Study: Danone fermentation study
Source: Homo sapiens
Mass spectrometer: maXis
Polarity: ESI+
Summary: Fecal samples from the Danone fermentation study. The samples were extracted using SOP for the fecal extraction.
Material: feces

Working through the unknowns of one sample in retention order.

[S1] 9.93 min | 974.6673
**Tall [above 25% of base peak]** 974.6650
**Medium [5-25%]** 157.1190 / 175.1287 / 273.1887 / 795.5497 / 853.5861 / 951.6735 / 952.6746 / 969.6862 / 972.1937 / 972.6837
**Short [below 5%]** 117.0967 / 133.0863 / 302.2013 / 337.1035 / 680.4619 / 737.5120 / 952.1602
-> Low-mass fragments fit 133.0863 C6H13O3+. Often a marker: 133.0863 (polyethylene glycol unit); isomers are possible.

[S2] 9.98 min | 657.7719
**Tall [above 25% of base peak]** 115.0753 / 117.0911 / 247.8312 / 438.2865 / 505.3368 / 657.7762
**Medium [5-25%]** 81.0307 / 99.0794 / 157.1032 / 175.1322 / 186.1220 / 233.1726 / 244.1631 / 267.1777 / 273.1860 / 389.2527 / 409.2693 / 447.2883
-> Low-mass fragments fit 117.0911 C6H13O2+, 115.0753 C6H11O2+.

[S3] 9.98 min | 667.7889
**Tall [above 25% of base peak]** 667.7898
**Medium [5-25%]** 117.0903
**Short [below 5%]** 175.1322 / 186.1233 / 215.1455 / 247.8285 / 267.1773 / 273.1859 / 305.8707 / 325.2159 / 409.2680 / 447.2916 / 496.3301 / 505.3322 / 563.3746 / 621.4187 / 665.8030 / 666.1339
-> Reads as inorganic or metal-containing ion. A better scan would help confirm this. Estimated probability 0.78.

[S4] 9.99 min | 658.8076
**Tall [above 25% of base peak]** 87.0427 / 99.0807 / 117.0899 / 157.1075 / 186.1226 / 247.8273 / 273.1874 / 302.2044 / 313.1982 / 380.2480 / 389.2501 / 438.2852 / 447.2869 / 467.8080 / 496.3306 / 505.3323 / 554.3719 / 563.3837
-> Low-mass fragments fit 157.1075 C6H13N4O+, 99.0807 C6H11O+.

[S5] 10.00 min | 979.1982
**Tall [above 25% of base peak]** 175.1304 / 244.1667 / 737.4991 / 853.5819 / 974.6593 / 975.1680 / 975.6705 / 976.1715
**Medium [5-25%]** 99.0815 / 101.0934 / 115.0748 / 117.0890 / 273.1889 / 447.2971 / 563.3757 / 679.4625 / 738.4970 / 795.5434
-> Not annotated.

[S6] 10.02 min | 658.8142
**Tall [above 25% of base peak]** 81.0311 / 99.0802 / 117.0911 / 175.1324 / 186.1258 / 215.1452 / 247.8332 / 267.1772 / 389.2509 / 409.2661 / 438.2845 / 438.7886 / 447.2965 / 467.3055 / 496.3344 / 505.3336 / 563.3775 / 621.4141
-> Low-mass fragments fit 117.0911 C6H13O2+.

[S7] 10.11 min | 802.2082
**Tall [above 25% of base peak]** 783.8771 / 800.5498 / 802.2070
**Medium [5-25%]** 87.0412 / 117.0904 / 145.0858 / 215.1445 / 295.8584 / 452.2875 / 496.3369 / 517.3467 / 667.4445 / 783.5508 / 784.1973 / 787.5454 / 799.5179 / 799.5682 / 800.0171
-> Precursor loses H2O to 784.1973. Low-mass fragments fit 145.0858 C7H13O3+.

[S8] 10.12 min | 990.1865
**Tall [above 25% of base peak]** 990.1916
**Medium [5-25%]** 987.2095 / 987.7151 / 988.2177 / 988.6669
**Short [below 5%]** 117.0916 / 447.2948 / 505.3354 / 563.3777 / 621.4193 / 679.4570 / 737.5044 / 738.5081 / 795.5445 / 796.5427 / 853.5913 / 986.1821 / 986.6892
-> Low-mass fragments fit 117.0916 C6H13O2+.

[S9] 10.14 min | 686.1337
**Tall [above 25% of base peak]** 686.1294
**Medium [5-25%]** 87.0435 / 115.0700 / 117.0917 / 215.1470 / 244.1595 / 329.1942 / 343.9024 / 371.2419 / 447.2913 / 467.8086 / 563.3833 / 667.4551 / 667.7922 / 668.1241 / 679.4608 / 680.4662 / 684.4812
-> Precursor loses H2O to 668.1241. Low-mass fragments fit 117.0917 C6H13O2+, 87.0435 C4H7O2+.

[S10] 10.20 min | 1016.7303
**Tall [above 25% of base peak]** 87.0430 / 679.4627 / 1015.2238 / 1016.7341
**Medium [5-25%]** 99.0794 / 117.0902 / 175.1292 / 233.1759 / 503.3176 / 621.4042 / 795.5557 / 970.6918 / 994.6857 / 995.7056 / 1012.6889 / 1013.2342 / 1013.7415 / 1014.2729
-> Precursor loses C2H6O to 970.6918. Low-mass fragments fit 87.0430 C4H7O2+.

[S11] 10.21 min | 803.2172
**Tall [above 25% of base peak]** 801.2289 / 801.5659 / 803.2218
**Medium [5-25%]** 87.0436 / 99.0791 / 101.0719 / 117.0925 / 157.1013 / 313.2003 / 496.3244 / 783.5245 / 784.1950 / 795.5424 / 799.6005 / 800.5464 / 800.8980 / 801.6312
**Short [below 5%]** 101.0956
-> Low-mass fragments fit 157.1013 C12H13+, 87.0436 C4H7O2+.

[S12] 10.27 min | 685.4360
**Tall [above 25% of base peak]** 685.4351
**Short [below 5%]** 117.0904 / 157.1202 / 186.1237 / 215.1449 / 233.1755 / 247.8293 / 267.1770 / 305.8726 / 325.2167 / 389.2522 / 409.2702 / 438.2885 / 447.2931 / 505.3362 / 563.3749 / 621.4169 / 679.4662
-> Ion formula probably C42H63NaO4P+. This ion alone may not settle the call.

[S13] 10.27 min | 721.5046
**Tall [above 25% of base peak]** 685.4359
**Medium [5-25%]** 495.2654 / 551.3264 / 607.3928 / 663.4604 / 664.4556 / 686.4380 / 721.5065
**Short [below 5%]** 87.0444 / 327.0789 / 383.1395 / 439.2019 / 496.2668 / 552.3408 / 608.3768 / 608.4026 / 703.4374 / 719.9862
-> Ion formula probably C44H70N2O4P+. This ion alone may not settle the call. Some main peaks are unassigned, so the spectrum may be mixed.

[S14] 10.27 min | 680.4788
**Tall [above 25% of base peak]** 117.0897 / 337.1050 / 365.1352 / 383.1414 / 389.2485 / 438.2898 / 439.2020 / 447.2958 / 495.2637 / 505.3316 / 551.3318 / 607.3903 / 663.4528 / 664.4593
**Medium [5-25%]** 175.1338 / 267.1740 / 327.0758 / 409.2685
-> Ion formula probably C42H67NO4P+. A better scan would help confirm this.

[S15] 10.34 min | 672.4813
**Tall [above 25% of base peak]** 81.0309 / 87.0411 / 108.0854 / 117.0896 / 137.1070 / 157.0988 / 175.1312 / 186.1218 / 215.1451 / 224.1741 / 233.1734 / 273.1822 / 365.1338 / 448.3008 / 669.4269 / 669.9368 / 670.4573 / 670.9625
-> Low-mass fragments fit 137.1070 C8H13N2+.

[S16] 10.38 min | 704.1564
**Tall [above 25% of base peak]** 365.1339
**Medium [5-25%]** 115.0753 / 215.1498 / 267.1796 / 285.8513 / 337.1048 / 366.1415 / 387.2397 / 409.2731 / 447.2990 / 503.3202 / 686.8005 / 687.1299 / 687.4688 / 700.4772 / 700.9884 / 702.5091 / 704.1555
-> Precursor loses NH3 to 687.1299. Low-mass fragments fit 115.0753 C6H11O2+.

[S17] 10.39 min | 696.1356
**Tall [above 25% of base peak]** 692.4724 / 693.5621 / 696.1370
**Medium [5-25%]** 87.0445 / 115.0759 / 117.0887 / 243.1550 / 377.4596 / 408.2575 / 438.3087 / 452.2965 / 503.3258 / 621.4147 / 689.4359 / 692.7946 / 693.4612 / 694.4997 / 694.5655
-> Low-mass fragments fit 115.0759 C6H11O2+, 87.0445 C4H7O2+.

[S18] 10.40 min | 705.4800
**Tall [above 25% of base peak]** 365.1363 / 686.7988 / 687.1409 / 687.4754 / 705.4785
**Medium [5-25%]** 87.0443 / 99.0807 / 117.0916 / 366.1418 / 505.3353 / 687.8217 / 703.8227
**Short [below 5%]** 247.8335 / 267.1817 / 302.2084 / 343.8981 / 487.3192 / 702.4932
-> Low-mass fragments fit 117.0916 C6H13O2+, 99.0807 C6H11O+, 87.0443 C4H7O2+.

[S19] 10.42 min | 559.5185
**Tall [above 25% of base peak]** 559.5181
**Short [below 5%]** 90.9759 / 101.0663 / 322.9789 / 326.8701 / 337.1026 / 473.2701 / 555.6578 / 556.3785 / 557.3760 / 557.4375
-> Ion formula C34H68N2NaO2+; adduct and structure open. This ion alone may not settle the call.

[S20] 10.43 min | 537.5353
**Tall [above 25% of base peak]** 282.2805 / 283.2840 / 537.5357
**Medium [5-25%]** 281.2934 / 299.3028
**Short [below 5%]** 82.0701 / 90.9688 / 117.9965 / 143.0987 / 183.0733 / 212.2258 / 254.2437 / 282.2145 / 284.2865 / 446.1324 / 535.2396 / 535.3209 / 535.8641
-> Ion formula C34H69N2O2+; adduct and structure open. A better scan would help confirm this.

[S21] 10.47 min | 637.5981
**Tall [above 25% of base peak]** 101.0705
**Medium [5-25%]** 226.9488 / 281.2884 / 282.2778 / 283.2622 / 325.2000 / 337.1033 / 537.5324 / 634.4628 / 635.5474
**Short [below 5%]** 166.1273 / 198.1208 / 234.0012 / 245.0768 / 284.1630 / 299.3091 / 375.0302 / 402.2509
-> Reads as inorganic or metal-containing ion. A better scan would help confirm this. Estimated probability 0.76.

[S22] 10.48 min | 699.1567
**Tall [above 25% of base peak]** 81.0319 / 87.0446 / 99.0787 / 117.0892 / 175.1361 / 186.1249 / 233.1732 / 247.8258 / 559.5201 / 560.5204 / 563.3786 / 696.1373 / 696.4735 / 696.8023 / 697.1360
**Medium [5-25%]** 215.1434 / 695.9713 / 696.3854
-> Low-mass fragments fit 87.0446 C4H7O2+.

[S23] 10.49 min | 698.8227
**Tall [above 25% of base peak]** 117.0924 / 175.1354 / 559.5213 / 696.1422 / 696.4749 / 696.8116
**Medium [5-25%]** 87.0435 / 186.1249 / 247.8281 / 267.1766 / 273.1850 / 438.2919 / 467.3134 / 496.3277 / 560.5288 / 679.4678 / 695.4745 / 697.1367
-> Low-mass fragments fit 87.0435 C4H7O2+.

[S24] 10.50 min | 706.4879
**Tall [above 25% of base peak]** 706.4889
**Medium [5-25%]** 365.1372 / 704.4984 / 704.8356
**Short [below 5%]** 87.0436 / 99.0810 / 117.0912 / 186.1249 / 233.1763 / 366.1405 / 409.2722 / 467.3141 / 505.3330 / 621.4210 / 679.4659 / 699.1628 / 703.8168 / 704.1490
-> Low-mass fragments fit 117.0912 C6H13O2+, 99.0810 C6H11O+, 87.0436 C4H7O2+.

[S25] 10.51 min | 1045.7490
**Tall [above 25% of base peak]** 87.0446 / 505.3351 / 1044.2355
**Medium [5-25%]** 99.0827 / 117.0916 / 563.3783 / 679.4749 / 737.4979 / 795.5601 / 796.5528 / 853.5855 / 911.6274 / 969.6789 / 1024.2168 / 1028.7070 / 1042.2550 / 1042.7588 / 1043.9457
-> Low-mass fragments fit 117.0916 C6H13O2+, 87.0446 C4H7O2+.
